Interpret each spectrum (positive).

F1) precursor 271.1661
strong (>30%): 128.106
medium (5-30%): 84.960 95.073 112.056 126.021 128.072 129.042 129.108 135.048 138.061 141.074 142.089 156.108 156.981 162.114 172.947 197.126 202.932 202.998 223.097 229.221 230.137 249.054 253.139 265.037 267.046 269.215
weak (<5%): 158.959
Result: C13H23N2O4+; most likely C13H22N2O4 as [M+H]+. No structure assigned. A better scan would help confirm this. RT = 0.7 min.
Annotated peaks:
128.106 = C7H14NO+ (C6H9NO3 lost)
162.114 = C7H16NO3+ (C6H7NO lost)
230.137 = C11H20NO4+ (C2H3N lost)

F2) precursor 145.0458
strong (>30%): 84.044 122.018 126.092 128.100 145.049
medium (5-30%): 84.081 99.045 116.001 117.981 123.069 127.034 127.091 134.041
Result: Formula: undetermined. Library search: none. RT = 0.6 min

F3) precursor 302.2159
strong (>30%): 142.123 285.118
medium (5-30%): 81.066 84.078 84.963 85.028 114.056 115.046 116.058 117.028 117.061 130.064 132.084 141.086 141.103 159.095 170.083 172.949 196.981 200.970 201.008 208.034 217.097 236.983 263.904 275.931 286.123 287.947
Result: Small ions: 114.056 C5H8NO2+, 85.028 C4H5O2+. Formula: undetermined. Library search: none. RT = 2.3 min

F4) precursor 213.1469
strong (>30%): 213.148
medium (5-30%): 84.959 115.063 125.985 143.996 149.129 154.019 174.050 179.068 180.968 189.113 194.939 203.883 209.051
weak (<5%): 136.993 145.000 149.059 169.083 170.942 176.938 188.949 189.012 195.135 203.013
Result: Tentative composition C12H21O3+. The call may need more than this one scan. RT = 3.7 min

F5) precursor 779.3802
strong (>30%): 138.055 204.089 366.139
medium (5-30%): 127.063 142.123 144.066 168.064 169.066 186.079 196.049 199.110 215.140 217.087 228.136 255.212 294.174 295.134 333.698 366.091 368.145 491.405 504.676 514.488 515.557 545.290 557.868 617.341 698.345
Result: Small ions: 144.066 C6H10NO3+, 142.123 C8H16NO+. Formula: undetermined. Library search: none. RT = 2.8 min

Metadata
Species: Homo sapiens
Acquired on: impact
Sample metadata: material: feces; extract: ethanol-water (9:1); clinical group: healthy; method: C18 reverse phase, ESI positive, Maxis Impact HD; time: day 0
Title: Malawi Legume Study
Keywords: Stool, metabolomics
